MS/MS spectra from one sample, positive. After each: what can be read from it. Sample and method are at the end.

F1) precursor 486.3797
- >25%: 265.1439 [C15H21O4+] 219.1384 [C14H19O2+] 95.0857 [C7H11+] 173.1327 [C13H17+] 167.0706 [C9H11O3+]
- 5-25%: 395.2798 195.0654 [C10H11O4+] 237.1489 [C14H21O3+] 191.1433 [C13H19O+] 293.2116 155.0705 [C8H11O3+] 266.1472 339.2171 201.1276 [C14H17O+] 267.1600 [C15H23O4+] 221.1538 [C14H21O2+] 220.1418 159.1170 [C12H15+] 183.1172 [C14H15+] 283.1546 83.0858 [C6H11+] 396.2829 175.1483 [C13H19+] 123.0806 [C8H11O+] 81.0702 [C6H9+] 171.0653 [C8H11O4+] 153.0548 [C8H9O3+] 149.0598 [C9H9O2+]
What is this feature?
C27H52NO6+; most likely C27H48O6 as [M+NH4]+. No structure assigned. Likely class: Fatty Acyls. RT 425 s.

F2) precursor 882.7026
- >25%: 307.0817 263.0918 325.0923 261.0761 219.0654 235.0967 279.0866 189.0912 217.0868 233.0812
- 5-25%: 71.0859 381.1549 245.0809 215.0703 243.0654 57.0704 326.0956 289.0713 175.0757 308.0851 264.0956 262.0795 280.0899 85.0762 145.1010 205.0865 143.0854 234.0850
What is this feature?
Small ions: 145.1010 C11H13+, 143.0854 C11H11+, 85.0762 C4H9N2+, 71.0859 C5H11+, 57.0704 C4H9+. No formula scored well. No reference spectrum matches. RT 433 s.

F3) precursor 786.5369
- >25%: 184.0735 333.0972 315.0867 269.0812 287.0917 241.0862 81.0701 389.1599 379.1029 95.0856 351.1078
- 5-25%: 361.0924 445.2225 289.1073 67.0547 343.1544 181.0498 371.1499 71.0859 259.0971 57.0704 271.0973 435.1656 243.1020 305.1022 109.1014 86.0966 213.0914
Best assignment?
Small ions: 109.1014 C8H13+, 95.0856 C7H11+, 86.0966 C5H12N+, 81.0701 C6H9+, 71.0859 C5H11+, 67.0547 C5H7+. No formula scored well. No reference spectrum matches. RT 435 s.

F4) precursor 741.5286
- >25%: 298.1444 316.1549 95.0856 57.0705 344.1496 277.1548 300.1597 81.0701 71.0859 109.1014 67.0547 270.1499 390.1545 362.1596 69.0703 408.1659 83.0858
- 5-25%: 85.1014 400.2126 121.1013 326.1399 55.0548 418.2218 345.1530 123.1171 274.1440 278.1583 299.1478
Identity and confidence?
Small ions: 123.1171 C9H15+, 121.1013 C9H13+, 109.1014 C8H13+, 95.0856 C7H11+, 85.1014 C6H13+, 83.0858 C6H11+, 81.0701 C6H9+, 71.0859 C5H11+, 69.0703 C5H9+, 67.0547 C5H7+. No formula scored well. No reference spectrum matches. RT 419 s.

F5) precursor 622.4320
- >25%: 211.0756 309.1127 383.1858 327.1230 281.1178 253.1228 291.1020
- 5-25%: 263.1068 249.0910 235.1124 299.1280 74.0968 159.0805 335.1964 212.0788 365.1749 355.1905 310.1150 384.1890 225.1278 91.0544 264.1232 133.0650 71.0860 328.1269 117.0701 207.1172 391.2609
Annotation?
Small ions: 117.0701 C9H9+, 91.0544 C7H7+, 74.0968 C4H12N+, 71.0860 C5H11+. No formula scored well. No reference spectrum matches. RT 426 s.

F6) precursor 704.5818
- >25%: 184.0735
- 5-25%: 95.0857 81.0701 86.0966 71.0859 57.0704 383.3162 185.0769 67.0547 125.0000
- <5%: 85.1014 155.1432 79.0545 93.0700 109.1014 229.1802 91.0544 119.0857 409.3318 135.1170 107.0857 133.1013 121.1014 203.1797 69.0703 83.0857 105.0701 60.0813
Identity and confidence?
Small ions: 95.0857 C7H11+, 86.0966 C5H12N+, 81.0701 C6H9+, 71.0859 C5H11+, 67.0547 C5H7+. No formula scored well. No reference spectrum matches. RT 427 s.

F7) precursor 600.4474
- >25%: 225.0761 [C11H13O5+]
- 5-25%: 207.0655 [C11H11O4+] 197.0810 [C10H13O4+] 179.0705 [C10H11O3+] 226.0795 281.1387 [C15H21O5+] 161.0600 [C10H9O2+] 151.0755 [C9H11O2+]
- <5%: 299.1493 [C15H23O6+] 189.0548 133.0650 71.0859 57.0704 253.1440 411.2748 198.0847 208.0690 282.1422 180.0739 300.1521 162.0635
Best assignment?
C33H62NO8+; most likely C33H58O8 as [M+NH4]+. No structure assigned. Likely class: Carboxylic acids and derivatives. RT 435 s.

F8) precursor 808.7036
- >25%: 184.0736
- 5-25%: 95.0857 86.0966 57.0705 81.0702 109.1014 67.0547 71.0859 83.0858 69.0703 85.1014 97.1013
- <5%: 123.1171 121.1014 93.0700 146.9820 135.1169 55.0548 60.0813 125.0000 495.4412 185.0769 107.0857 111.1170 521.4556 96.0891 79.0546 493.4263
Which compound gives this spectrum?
Small ions: 109.1014 C8H13+, 97.1013 C7H13+, 95.0857 C7H11+, 86.0966 C5H12N+, 85.1014 C6H13+, 83.0858 C6H11+, 81.0702 C6H9+, 71.0859 C5H11+, 69.0703 C5H9+, 67.0547 C5H7+. No formula scored well. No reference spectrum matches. RT 426 s.

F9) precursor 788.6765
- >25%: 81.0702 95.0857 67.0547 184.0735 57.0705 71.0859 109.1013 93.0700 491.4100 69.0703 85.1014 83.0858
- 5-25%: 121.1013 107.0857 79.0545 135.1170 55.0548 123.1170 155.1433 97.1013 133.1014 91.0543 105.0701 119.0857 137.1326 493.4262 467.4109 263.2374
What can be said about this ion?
Small ions: 155.1433 C10H19O+, 137.1326 C10H17+, 135.1170 C10H15+, 133.1014 C10H13+, 123.1170 C9H15+, 121.1013 C9H13+, 119.0857 C9H11+, 109.1013 C8H13+, 107.0857 C8H11+, 105.0701 C8H9+, 97.1013 C7H13+, 95.0857 C7H11+, 93.0700 C7H9+, 91.0543 C7H7+, 85.1014 C6H13+, 83.0858 C6H11+, 81.0702 C6H9+, 79.0545 C6H7+, 71.0859 C5H11+, 69.0703 C5H9+, 67.0547 C5H7+. No formula scored well. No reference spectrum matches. RT 431 s.

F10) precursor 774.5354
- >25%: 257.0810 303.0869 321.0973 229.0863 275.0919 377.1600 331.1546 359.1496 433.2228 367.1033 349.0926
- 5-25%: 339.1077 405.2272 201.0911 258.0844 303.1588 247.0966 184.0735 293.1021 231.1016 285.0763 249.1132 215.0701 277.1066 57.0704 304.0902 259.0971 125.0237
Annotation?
Small ions: 125.0237 C6H5O3+, 57.0704 C4H9+. No formula scored well. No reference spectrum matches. RT 430 s.

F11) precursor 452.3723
- >25%: 210.1128 [C11H16NO3+] 89.0599 133.0861 228.1236 [C11H18NO4+] 182.1179 [C10H16NO2+] 136.1123 [C9H14N+] 71.0859 [C5H11+] 239.1493 164.1075 [C10H14NO+] 57.0704 [C4H9+]
- 5-25%: 155.1069 [C9H15O2+] 109.1013 [C8H13+] 192.1019 [C11H14NO2+] 150.0915 [C9H12NO+] 137.0962 [C9H13O+] 168.1022 [C9H14NO2+] 95.0857 [C7H11+] 211.1161 151.0963 [C6H15O4+] 264.2691 [C18H34N+] 83.0858 [C6H11+] 91.8927 301.2342 267.7549 135.9142
- <5%: 74.0456
What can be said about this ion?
Tentative composition C27H50NO4+. This scan alone may not settle the call. RT 427 s.

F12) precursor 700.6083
- >25%: 95.0856 [C7H11+] 71.0859 [C5H11+] 57.0704 [C4H9+] 81.0701 [C6H9+] 109.1013 [C8H13+] 67.0546 [C5H7+] 85.1014 [C6H13+] 411.3481 [C25H47O4+] 69.0703 [C5H9+] 83.0858 [C6H11+]
- 5-25%: 155.1432 [C10H19O+] 257.2111 [C15H29O3+] 439.3780 [C27H51O4+] 229.1799 [C13H25O3+] 135.1170 [C10H15+] 97.1013 [C7H13+] 383.3148 73.0471 355.0706 467.4105 [C29H55O4+] 91.0575 181.0495 [C9H9O4+] 495.4411 [C31H59O4+] 123.1169 [C9H15+] 465.3947 313.2742 [C19H37O3+] 412.3499 93.0700 [C7H9+]
Annotation?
Tentative composition C41H82NO7+. RT 433 s.

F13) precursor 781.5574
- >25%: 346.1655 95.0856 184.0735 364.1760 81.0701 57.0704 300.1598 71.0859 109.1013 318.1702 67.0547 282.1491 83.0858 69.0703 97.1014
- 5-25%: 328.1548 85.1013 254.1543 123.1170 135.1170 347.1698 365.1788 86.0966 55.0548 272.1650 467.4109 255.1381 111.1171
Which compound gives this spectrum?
Small ions: 135.1170 C10H15+, 123.1170 C9H15+, 111.1171 C8H15+, 109.1013 C8H13+, 97.1014 C7H13+, 95.0856 C7H11+, 86.0966 C5H12N+, 85.1013 C6H13+, 83.0858 C6H11+, 81.0701 C6H9+, 71.0859 C5H11+, 69.0703 C5H9+, 67.0547 C5H7+. No formula scored well. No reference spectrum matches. RT 435 s.

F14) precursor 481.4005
- >25%: 222.1129 [C12H16NO3+] 194.1178 [C11H16NO2+] 240.1234 [C12H18NO4+]
- 5-25%: 71.0859 [C5H11+] 176.1073 [C11H14NO+] 57.0704 [C4H9+] 223.1164 166.1229 [C10H16NO+] 149.0964 [C10H13O+] 121.1014 [C9H13+] 167.1069 [C10H15O2+] 148.1123 [C10H14N+] 134.0967 [C9H12N+] 195.1213
- <5%: 241.1270 212.1285 [C11H18NO3+] 89.0599 204.1022 177.1108 133.0858 107.0857 125.0601 283.1764 167.1259 131.0858 95.0856 72.0893 152.1073
What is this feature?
C28H53N2O4+; most likely C28H49NO4 as [M+NH4]+. No structure assigned. RT 424 s.

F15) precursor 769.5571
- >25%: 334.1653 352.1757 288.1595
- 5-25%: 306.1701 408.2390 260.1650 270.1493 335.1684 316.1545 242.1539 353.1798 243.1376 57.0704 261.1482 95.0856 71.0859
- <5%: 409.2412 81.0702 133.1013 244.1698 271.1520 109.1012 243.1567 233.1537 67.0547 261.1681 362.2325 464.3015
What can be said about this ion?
Small ions: 95.0856 C7H11+, 71.0859 C5H11+, 57.0704 C4H9+. No formula scored well. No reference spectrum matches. RT 432 s.

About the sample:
Sample origin: Mus musculus
MS platform: Q Exactive
Method: C18 positive mode DDA Q Exactive
Title: Maternal Infant Mouse Antibiotics
Repository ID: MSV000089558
